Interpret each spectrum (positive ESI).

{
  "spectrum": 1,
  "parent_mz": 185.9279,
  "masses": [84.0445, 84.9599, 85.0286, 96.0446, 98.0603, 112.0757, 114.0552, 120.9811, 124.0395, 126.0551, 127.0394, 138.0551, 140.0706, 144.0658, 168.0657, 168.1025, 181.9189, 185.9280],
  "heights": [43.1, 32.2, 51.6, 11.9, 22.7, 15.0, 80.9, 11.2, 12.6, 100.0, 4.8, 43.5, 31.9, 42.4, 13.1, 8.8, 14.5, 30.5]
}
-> No annotation. It comes off at 16.3 min.

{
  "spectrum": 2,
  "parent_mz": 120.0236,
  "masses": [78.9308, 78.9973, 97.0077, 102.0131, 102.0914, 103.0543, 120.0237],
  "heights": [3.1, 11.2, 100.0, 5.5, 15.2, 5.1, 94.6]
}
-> Not annotated. It comes off at 16.9 min.

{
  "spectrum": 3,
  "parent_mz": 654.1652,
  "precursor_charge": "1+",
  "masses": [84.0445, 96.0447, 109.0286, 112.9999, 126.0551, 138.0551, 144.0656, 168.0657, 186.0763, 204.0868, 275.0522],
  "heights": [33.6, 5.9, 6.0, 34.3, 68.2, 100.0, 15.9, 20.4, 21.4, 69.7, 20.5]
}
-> Low-mass fragments fit 168.0657 C8H10NO3+, 144.0656 C6H10NO3+, 138.0551 C7H8NO2+, 126.0551 C6H8NO2+, 109.0286 C6H5O2+, 96.0447 C5H6NO+, 84.0445 C4H6NO+. Possible markers: 84.0445 (glutamate or glutamine fragment). Candidate ion formulas, none certain: C21H37NO20P+, score 0.17. It comes off at 16.9 min.

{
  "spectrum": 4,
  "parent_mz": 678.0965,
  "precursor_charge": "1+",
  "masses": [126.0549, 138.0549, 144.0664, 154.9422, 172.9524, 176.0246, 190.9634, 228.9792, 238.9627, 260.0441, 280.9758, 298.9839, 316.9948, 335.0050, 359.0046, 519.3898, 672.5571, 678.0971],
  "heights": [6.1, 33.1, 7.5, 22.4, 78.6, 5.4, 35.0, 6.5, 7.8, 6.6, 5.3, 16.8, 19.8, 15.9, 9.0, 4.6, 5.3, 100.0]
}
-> Low-mass fragments fit 138.0549 C7H8NO2+, 126.0549 C6H8NO2+. It comes off at 17.9 min.

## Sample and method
Organism or sample type: Penicillium
Instrument: Q Exactive
Preparation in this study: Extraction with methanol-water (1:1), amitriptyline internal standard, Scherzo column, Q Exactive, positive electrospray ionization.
This injection: method: Scherzo column, positive ESI, Q Exactive; time: 1 week; extract: methanol-water (1:1); material: fungal Mycelia
Title: Tomato Endophyte Positive Mode
